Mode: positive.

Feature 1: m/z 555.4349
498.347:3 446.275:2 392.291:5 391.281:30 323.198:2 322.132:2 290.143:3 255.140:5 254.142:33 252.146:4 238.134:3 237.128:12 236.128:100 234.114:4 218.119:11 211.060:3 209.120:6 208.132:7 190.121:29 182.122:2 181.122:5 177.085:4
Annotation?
C31H59N2O6+; most likely C31H55NO6 as [M+NH4]+. No structure assigned. Another ion of the same compound would help confirm this. Eluted at 9.3 min.
Fragment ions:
  181.122: C11H17O2+
  208.132: C12H18NO2+
  236.128: C13H18NO3+
  254.142: C16H18N2O+•
  391.281: C19H39N2O6+

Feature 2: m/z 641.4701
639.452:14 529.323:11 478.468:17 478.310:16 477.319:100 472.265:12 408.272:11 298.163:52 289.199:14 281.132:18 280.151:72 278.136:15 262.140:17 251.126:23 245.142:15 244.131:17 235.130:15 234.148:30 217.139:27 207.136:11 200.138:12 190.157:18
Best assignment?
Best ion formula, uncertain: C35H65N2O8+. Another ion of the same compound would help confirm this. Eluted at 9.2 min.
Fragment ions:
  234.148: C14H20NO2+
  251.126: C14H19O4+
  281.132: C22H17+
  408.272: C23H38NO5+
  477.319: C23H45N2O8+

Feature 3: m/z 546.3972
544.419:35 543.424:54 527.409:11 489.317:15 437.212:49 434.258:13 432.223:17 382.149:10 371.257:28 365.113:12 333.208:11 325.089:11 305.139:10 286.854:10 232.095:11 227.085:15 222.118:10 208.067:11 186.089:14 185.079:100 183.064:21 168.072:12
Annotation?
Best ion formula, uncertain: C29H56NO8+. Another ion of the same compound would help confirm this. Much of the strong signal is not assigned to this ion. Eluted at 9.0 min.

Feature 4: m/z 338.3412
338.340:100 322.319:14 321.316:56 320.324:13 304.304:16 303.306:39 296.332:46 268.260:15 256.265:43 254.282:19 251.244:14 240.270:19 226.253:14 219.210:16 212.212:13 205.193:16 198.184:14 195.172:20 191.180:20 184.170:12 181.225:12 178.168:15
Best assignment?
The ion is C22H44NO+. Eluted at 9.2 min.

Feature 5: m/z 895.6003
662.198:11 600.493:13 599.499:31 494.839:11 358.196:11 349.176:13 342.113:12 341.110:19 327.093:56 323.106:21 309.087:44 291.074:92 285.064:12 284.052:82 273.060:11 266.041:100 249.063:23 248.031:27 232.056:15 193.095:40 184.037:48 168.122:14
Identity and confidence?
Best ion formula, uncertain: C45H88N2O13P+. Another ion of the same compound would help confirm this. Eluted at 9.1 min.
Fragment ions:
  184.037: C4H11NO5P+
  248.031: C8H11NO6P+
  249.063: C8H14N2O5P+
  266.041: C8H13NO7P+
  273.060: C11H13O8+
  284.052: C8H15NO8P+
  285.064: C11H14N2O5P+
  291.074: C10H16N2O6P+
  323.106: C23H15O2+
  342.113: C22H16NO3+
  599.499: C34H67N2O6+

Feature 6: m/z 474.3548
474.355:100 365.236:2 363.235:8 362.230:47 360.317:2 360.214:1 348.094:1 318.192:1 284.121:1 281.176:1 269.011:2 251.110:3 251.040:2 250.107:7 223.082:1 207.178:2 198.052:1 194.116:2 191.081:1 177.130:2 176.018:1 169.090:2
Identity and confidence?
Best ion formula, uncertain: C29H48NO4+. This scan alone may not settle the call. Eluted at 9.3 min.

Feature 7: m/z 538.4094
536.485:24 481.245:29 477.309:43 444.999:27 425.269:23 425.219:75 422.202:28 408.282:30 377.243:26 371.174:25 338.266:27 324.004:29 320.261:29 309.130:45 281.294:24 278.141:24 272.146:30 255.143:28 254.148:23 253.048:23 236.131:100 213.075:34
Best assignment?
Best ion formula, uncertain: C31H56NO6+. This scan alone may not settle the call. Much of the strong signal is not assigned to this ion. Eluted at 8.7 min.

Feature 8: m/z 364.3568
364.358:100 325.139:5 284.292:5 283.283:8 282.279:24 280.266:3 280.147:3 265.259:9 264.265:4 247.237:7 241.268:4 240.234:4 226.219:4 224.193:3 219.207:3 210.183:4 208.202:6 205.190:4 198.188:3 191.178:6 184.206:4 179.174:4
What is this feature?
Best ion formula, uncertain: C24H46NO+. Eluted at 9.2 min.

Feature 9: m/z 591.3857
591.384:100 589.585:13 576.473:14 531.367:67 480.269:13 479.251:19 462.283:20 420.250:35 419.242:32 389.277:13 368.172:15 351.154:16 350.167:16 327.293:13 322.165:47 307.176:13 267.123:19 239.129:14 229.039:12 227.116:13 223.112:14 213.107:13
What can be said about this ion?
Best ion formula, uncertain: C32H56NaO8+. This scan alone may not settle the call. Eluted at 9.0 min.

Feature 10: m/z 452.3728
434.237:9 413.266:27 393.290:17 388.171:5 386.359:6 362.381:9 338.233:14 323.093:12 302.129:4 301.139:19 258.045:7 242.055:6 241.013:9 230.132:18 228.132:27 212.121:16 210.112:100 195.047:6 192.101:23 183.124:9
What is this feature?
Best ion formula, uncertain: C27H50NO4+. Eluted at 9.3 min.

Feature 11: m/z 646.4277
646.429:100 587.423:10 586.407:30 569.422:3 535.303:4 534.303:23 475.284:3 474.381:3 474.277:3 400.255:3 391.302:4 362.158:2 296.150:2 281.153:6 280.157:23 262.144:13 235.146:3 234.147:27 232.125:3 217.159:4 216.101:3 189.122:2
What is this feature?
C35H61NNaO8+; most likely C35H61NO8 as [M+Na]+. No structure assigned. This scan alone may not settle the call. Eluted at 9.1 min.
Fragment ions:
  216.101: C13H14NO2+
  217.159: C15H21O+
  234.147: C12H21NNaO2+
  262.144: C15H20NO3+
  281.153: C19H21O2+
  296.150: C15H22NO5+
  362.158: C17H25NNaO6+
  474.381: C26H52NO6+
  534.303: C27H45NNaO8+
  586.407: C33H57NNaO6+ loss of C2H4O2
  646.429: C35H61NNaO8+ (precursor)

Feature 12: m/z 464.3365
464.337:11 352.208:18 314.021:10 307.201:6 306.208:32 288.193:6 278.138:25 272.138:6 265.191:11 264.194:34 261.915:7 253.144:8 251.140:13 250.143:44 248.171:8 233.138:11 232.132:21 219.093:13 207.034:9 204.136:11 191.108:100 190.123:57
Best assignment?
Best ion formula, uncertain: C27H46NO5+. Eluted at 8.6 min.

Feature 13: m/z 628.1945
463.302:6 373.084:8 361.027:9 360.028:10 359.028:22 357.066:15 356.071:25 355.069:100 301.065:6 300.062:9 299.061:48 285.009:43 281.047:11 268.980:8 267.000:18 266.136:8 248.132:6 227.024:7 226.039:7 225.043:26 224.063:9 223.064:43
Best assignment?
Reads as siloxane background ion. Eluted at 9.1 min.

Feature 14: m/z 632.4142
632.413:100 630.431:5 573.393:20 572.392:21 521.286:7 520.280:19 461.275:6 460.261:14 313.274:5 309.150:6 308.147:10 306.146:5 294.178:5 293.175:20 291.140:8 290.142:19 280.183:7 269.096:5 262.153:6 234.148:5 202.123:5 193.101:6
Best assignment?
Best ion formula, uncertain: C36H58NO8+. This scan alone may not settle the call. Eluted at 9.0 min.

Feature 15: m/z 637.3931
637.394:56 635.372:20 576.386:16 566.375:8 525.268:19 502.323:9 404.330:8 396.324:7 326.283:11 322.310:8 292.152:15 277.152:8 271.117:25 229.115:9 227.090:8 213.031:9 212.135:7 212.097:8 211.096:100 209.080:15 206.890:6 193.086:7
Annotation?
Best ion formula, uncertain: C35H57O10+. Eluted at 8.9 min.
Fragment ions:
  193.086: C11H13O3+
  209.080: C11H13O4+
  211.096: C11H15O4+
  227.090: C11H15O5+
  271.117: C13H19O6+
  525.268: C27H41O10+
  637.394: C35H57O10+ (precursor)

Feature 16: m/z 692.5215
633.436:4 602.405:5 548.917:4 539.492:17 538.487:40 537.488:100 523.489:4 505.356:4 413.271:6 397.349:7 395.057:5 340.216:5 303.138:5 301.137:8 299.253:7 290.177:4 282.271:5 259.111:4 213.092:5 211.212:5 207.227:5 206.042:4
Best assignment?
Likely the lipid PA 34:1 (C37H71O8P, [M+NH4]+). Eluted at 9.3 min.
Fragment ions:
  206.042: C3H13NO7P+
  537.488: C34H65O4+

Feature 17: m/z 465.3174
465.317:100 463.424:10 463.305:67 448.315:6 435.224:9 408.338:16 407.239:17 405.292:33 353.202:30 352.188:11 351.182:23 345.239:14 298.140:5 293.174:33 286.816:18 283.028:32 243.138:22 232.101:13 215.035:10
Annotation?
Best ion formula, uncertain: C25H46NaO6+. This scan alone may not settle the call. Eluted at 9.0 min.

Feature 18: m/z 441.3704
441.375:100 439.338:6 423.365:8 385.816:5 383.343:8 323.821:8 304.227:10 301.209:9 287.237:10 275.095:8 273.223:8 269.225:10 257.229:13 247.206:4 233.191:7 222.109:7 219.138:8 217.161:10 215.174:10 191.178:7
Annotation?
The ion is C30H49O2+. This scan alone may not settle the call. Eluted at 9.0 min.

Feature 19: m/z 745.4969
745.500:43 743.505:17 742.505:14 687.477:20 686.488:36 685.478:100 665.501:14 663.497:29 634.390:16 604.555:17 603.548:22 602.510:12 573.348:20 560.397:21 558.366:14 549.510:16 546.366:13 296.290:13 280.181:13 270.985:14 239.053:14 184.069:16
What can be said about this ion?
Best ion formula, uncertain: C38H75NaO10P+. Eluted at 9.2 min.
Fragment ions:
  663.497: C36H72O8P+ loss of C2H3NaO2
  685.478: C36H71NaO8P+ loss of C2H4O2
  745.500: C38H75NaO10P+ (precursor)

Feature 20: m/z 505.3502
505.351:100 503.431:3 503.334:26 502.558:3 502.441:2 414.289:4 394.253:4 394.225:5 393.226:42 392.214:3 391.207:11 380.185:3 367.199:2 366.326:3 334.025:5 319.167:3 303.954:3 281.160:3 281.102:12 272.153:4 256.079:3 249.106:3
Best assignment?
Best ion formula, uncertain: C28H50NaO6+. This scan alone may not settle the call. Eluted at 9.0 min.
Fragment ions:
  391.207: C20H32NaO6+
  393.226: C20H34NaO6+
  505.351: C28H50NaO6+ (precursor)

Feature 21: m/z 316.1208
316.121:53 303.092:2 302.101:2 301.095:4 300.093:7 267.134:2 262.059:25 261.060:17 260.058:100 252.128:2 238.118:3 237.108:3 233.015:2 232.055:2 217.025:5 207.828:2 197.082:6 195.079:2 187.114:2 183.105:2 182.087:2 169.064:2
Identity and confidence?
Tentatively Bumetrizole, Cc1cc(-n2nc3ccc(Cl)cc3n2)c(O)c(C(C)(C)C)c1 (C17H18ClN3O, [M+H]+). This scan alone may not settle the call. Eluted at 9.0 min.
Ranked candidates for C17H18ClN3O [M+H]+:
  Bumetrizole, Cc1cc(-n2nc3ccc(Cl)cc3n2)c(O)c(C(C)(C)C)c1, p=0.58
  not listed, p=0.42
Fragment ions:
  260.058: C13H11ClN3O+ loss of C4H8
  316.121: C17H19ClN3O+ (precursor)

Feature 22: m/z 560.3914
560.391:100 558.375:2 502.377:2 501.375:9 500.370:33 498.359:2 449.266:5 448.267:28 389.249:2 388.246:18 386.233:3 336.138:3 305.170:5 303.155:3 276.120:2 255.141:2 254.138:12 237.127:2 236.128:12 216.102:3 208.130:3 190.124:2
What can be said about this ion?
C31H55NNaO6+; most likely C31H55NO6 as [M+Na]+. No structure assigned. Eluted at 9.3 min.
Fragment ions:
  208.130: C10H19NNaO2+
  216.102: C13H14NO2+
  236.128: C13H18NO3+
  237.127: C17H17O+
  254.138: C13H20NO4+
  276.120: C13H19NNaO4+
  303.155: C16H24NaO4+
  388.246: C21H35NNaO4+
  448.267: C23H39NNaO6+
  500.370: C29H51NNaO4+ loss of C2H4O2
  560.391: C31H55NNaO6+ (precursor)

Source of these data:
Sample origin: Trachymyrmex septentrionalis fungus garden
MS platform: maXis
Sample metadata: extract: dichloromethane/methanol; material: fungus garden; method: C18 reversed phase, ESI, maXis Q-TOF
Title: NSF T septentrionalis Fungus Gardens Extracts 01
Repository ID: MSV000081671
